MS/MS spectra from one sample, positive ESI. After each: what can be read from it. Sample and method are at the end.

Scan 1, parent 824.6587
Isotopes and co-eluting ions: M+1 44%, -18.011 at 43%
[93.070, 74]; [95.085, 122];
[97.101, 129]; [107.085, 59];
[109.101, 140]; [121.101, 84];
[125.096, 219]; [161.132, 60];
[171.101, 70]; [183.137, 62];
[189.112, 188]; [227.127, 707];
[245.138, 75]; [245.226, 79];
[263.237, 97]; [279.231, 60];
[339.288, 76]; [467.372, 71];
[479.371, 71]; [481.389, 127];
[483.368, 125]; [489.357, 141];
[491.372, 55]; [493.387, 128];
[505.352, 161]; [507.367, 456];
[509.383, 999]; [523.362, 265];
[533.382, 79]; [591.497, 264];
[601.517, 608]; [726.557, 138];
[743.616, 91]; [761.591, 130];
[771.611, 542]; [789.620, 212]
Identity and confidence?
Ion formula probably C48H90NO9+. Retention 6.5 min. Energy setting: 35.
Peaks: 93.070 C7H9+ | 95.085 C7H11+ | 97.101 C7H13+ | 107.085 C8H11+ | 109.101 C8H13+ | 121.101 C9H13+ | 125.096 C8H13O+ | 161.132 C12H17+ | 171.101 C9H15O3+ | 183.137 C11H19O2+ | 189.112 C9H17O4+ | 227.127 C12H19O4+ | 245.138 C12H21O5+ | 245.226 C18H29+ | 263.237 C18H31O+ | 279.231 C18H31O2+ | 339.288 C21H39O3+ | 467.372 C28H51O5+ | 479.371 C29H51O5+ | 481.389 C29H53O5+ | 483.368 C28H51O6+ | 491.372 C30H51O5+ | 493.387 C30H53O5+ | 507.367 C30H51O6+ | 509.383 C30H53O6+ | 523.362 C30H51O7+ | 591.497 C37H67O5+ | 601.517 C39H69O4+ | 743.616 C47H83O6+ (CH7NO3 lost) | 761.591 C46H81O8+ (C2H9NO lost) | 771.611 C48H83O7+ (2 H2O + NH3 lost) | 789.620 C48H85O8+ (H2O + NH3 lost)

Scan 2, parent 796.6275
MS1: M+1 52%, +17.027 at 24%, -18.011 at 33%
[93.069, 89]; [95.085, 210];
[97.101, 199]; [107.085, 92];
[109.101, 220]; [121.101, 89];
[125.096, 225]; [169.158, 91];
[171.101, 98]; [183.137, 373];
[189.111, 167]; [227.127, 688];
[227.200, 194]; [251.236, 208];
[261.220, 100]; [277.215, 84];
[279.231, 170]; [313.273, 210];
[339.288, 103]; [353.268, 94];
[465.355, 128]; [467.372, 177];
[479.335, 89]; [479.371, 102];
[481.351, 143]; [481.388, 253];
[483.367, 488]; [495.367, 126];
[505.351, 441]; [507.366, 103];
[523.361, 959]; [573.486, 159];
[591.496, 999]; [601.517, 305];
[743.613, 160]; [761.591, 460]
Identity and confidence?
Ion formula probably C46H86NO9+. Retention 6.5 min. Energy setting: 35.
Peaks: 93.069 C7H9+ | 95.085 C7H11+ | 97.101 C7H13+ | 107.085 C8H11+ | 109.101 C8H13+ | 121.101 C9H13+ | 125.096 C8H13O+ | 169.158 C11H21O+ | 171.101 C9H15O3+ | 183.137 C11H19O2+ | 189.111 C9H17O4+ | 227.127 C12H19O4+ | 227.200 C14H27O2+ | 251.236 C17H31O+ | 261.220 C18H29O+ | 277.215 C18H29O2+ | 279.231 C18H31O2+ | 313.273 C19H37O3+ | 339.288 C21H39O3+ | 353.268 C21H37O4+ | 465.355 C28H49O5+ | 467.372 C28H51O5+ | 479.335 C28H47O6+ | 479.371 C29H51O5+ | 481.351 C28H49O6+ | 481.388 C29H53O5+ | 483.367 C28H51O6+ | 495.367 C29H51O6+ | 507.366 C30H51O6+ | 523.361 C30H51O7+ | 573.486 C37H65O4+ | 591.496 C37H67O5+ | 601.517 C39H69O4+ | 761.591 C46H81O8+ (H2O + NH3 lost)

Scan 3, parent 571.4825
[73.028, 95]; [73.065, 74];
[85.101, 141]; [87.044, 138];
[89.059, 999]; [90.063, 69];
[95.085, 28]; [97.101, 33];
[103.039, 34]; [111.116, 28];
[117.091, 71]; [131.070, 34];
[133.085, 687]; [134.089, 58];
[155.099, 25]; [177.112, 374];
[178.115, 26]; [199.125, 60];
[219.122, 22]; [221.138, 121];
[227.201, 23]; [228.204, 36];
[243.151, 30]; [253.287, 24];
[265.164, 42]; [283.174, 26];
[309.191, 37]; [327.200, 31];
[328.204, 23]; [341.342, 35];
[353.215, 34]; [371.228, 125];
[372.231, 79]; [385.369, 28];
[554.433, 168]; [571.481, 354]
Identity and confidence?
Small ions: 133.085 C6H13O3+, 117.091 C6H13O2+, 89.059 C4H9O2+, 87.044 C4H7O2+, 85.101 C6H13+, 73.065 C4H9O+, 73.028 C3H5O2+. The spectrum may be mixed. Retention 6.5 min. Energy setting: 35.

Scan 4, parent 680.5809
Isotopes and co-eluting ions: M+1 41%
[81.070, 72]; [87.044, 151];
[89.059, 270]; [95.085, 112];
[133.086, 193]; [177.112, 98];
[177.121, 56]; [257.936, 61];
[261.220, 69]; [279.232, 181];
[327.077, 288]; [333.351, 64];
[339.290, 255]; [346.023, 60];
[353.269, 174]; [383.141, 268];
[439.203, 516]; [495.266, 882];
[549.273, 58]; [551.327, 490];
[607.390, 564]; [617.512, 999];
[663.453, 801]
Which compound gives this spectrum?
Ion formula probably C41H78NO6+. Much of the strong signal is not assigned to this ion. Retention 6.5 min. Energy setting: 35.

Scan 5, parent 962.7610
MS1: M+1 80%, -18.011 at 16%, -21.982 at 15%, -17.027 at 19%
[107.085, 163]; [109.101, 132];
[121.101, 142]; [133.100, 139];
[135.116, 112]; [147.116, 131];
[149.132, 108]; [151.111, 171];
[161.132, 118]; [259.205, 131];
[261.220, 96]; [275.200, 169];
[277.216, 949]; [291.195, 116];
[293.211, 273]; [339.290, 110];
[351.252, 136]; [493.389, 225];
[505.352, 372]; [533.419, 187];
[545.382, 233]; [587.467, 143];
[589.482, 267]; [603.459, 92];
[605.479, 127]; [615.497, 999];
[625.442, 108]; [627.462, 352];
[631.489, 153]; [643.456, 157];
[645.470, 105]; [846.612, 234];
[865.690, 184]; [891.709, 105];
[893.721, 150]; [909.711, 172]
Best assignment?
Ion formula probably C57H104NO10+. Retention 6.5 min. Energy setting: 35.
Peaks: 107.085 C8H11+ | 109.101 C8H13+ | 121.101 C9H13+ | 133.100 C10H13+ | 135.116 C10H15+ | 147.116 C11H15+ | 149.132 C11H17+ | 151.111 C10H15O+ | 161.132 C12H17+ | 259.205 C18H27O+ | 261.220 C18H29O+ | 275.200 C18H27O2+ | 277.216 C18H29O2+ | 291.195 C18H27O3+ | 293.211 C18H29O3+ | 339.290 C21H39O3+ | 351.252 C21H35O4+ | 505.352 C30H49O6+ | 533.419 C33H57O5+ | 545.382 C33H53O6+ | 587.467 C37H63O5+ | 589.482 C37H65O5+ | 603.459 C37H63O6+ | 615.497 C39H67O5+ | 631.489 C39H67O6+ | 645.470 C39H65O7+ | 865.690 C55H93O7+ (C2H11NO3 lost) | 891.709 C53H97NO9+•

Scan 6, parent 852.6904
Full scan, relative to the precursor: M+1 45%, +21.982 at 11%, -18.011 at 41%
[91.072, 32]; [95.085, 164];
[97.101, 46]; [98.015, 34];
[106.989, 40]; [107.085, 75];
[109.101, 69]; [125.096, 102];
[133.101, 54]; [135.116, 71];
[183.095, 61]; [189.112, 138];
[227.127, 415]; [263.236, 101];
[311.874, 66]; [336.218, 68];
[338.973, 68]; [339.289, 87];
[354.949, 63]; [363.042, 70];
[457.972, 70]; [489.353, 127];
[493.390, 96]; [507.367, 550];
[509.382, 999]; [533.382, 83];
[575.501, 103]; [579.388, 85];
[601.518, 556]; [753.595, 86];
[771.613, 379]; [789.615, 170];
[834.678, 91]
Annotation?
Ion formula probably C50H94NO9+. Retention 6.5 min. Energy setting: 35.
Peaks: 95.085 C7H11+ | 97.101 C7H13+ | 107.085 C8H11+ | 109.101 C8H13+ | 125.096 C8H13O+ | 133.101 C10H13+ | 135.116 C10H15+ | 189.112 C9H17O4+ | 227.127 C12H19O4+ | 263.236 C18H31O+ | 339.289 C21H39O3+ | 507.367 C30H51O6+ | 509.382 C30H53O6+ | 575.501 C37H67O4+ | 601.518 C39H69O4+ | 771.613 C48H83O7+ (C2H11NO2 lost) | 834.678 C50H92NO8+ (H2O lost)

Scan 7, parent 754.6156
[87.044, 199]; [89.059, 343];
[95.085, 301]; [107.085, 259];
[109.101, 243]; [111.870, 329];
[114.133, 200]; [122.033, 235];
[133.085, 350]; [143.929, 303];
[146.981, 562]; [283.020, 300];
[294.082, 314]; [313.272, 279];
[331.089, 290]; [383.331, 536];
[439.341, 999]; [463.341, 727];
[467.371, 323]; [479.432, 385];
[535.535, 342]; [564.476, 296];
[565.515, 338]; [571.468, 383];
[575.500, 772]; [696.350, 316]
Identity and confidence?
Ion formula probably C44H84NO8+. A better scan would help confirm this. Retention 6.5 min. Energy setting: 35.
Peaks: 87.044 C4H7O2+ | 95.085 C7H11+ | 107.085 C8H11+ | 109.101 C8H13+ | 313.272 C19H37O3+ | 383.331 C27H43O+ | 439.341 C26H47O5+ | 467.371 C28H51O5+ | 575.500 C37H67O4+

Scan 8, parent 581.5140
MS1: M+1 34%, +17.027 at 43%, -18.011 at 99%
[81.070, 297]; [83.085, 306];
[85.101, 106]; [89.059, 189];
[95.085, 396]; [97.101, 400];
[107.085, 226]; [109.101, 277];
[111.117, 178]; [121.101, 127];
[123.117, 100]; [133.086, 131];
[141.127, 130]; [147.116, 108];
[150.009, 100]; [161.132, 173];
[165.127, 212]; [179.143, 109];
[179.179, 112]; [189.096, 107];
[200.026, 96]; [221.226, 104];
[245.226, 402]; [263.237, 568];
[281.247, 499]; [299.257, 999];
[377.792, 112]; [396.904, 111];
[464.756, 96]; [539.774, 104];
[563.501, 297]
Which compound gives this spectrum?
Small ions: 165.127 C11H17O+, 161.132 C12H17+, 147.116 C11H15+, 141.127 C9H17O+, 133.086 C6H13O3+, 123.117 C9H15+, 121.101 C9H13+, 111.117 C8H15+, 109.101 C8H13+, 107.085 C8H11+, 97.101 C7H13+, 95.085 C7H11+, 89.059 C4H9O2+, 85.101 C6H13+, 83.085 C6H11+, 81.070 C6H9+. Retention 6.5 min. Energy setting: 35.

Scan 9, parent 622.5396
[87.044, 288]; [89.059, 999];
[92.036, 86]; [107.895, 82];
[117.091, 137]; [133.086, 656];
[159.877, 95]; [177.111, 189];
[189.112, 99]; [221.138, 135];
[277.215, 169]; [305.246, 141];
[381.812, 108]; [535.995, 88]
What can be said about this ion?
Small ions: 133.086 C6H13O3+, 117.091 C6H13O2+, 89.059 C4H9O2+, 87.044 C4H7O2+. The spectrum may be mixed. Retention 6.5 min. Energy setting: 35.

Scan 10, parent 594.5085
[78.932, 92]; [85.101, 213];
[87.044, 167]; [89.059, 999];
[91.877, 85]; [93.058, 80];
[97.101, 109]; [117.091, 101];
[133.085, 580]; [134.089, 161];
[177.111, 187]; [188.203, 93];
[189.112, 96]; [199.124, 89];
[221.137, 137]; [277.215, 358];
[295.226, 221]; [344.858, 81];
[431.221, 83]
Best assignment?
Likely formula C36H64O5 ([M+NH4]+, ion C36H68NO5+). The spectrum may be mixed. Retention 6.5 min. Energy setting: 35.
Chance of each structure for C36H64O5 [M+NH4]+: CCCCCCCCC=CCCCCCCCC(=O)OC(C=CC(=O)CCCCCCCCC(=O)O)CCCCC (in silico) 0.08 | 13-[(Z)-octadec-9-enoyl]oxy-12-oxooctadec-9-enoic acid, CCCCCCCCC=CCCCCCCCC(=O)OC(CCCCC)C(=O)CC=CCCCCCCCC(=O)O 0.04 | other 0.88
Peaks: 85.101 C6H13+ | 87.044 C4H7O2+ | 97.101 C7H13+ | 117.091 C6H13O2+ | 189.112 C9H17O4+ | 277.215 C18H29O2+ | 295.226 C18H31O3+

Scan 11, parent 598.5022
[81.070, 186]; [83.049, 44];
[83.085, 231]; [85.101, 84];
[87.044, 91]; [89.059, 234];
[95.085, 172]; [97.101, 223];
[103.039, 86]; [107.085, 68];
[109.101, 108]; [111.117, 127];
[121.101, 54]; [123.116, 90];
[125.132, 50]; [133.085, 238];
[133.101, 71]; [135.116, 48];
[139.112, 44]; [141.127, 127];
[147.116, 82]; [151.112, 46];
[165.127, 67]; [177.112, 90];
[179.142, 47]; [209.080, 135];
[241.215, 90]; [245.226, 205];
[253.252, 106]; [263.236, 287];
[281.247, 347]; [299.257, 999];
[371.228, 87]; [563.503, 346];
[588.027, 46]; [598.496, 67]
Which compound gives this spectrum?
Small ions: 165.127 C11H17O+, 147.116 C11H15+, 141.127 C9H17O+, 133.101 C10H13+, 133.085 C6H13O3+, 123.116 C9H15+, 121.101 C9H13+, 111.117 C8H15+, 109.101 C8H13+, 107.085 C8H11+, 103.039 C4H7O3+, 97.101 C7H13+, 95.085 C7H11+, 89.059 C4H9O2+, 87.044 C4H7O2+, 85.101 C6H13+, 83.085 C6H11+, 81.070 C6H9+. Retention 6.5 min. Energy setting: 35.

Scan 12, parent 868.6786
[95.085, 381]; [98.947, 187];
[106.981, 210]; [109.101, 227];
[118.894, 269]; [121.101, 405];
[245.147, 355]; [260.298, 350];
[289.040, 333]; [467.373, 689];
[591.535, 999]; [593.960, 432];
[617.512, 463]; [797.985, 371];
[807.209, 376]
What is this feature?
Small ions: 121.101 C9H13+, 109.101 C8H13+, 95.085 C7H11+. Retention 6.6 min. Energy setting: 35.

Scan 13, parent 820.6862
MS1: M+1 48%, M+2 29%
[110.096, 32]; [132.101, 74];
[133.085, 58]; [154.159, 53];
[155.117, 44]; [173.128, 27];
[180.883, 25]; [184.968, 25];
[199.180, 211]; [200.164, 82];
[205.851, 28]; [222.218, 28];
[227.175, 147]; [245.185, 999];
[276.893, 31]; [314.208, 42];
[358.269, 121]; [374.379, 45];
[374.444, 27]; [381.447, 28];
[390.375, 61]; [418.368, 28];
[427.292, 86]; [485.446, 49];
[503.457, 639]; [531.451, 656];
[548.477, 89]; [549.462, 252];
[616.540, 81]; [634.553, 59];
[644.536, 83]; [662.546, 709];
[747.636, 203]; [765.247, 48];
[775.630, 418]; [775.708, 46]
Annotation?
Small ions: 154.159 C10H20N+, 133.085 C6H13O3+, 132.101 C6H14NO2+. Retention 6.6 min. Energy setting: 35.

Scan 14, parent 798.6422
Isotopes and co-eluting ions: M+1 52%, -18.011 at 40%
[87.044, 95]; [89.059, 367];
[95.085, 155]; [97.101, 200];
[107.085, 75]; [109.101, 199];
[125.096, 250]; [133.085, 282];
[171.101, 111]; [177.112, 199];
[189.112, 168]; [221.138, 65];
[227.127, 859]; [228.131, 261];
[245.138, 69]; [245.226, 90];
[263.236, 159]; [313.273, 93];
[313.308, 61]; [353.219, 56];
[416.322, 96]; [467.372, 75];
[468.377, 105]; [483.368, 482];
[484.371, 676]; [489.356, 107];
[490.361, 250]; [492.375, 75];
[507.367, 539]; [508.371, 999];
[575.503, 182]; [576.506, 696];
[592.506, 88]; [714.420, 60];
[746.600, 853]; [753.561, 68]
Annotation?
Small ions: 171.101 C9H15O3+, 133.085 C6H13O3+, 125.096 C8H13O+, 109.101 C8H13+, 107.085 C8H11+, 97.101 C7H13+, 95.085 C7H11+, 89.059 C4H9O2+, 87.044 C4H7O2+. Retention 6.6 min. Energy setting: 35.

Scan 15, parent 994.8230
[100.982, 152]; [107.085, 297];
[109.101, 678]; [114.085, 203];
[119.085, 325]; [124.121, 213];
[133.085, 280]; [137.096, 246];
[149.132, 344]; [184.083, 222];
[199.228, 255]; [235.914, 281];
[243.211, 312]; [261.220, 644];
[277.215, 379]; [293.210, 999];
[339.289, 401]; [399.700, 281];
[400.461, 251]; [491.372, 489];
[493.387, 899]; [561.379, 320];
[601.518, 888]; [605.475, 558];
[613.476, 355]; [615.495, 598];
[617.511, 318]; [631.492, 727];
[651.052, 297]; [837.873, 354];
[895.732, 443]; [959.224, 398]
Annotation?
Small ions: 149.132 C11H17+, 137.096 C9H13O+, 133.085 C6H13O3+, 119.085 C9H11+, 109.101 C8H13+, 107.085 C8H11+. The spectrum may be mixed. Retention 6.6 min. Energy setting: 35.

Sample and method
MS platform: Obitrap ID-X Tribrid
Study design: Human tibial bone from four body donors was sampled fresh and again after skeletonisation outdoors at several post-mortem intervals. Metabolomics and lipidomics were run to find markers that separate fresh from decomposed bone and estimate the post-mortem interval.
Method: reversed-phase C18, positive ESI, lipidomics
Run type: pooled QC
Sample metadata: material: Bone
Project: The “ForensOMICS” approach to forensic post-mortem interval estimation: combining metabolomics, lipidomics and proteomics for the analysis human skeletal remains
